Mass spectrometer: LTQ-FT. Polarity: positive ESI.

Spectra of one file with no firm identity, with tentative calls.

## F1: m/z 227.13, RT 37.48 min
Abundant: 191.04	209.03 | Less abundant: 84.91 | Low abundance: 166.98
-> Tentative composition C12H19O4+. The call may need more than this one scan.

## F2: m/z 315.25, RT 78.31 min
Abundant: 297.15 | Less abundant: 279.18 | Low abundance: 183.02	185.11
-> Tentative composition C18H35O4+. The call may need more than this one scan.
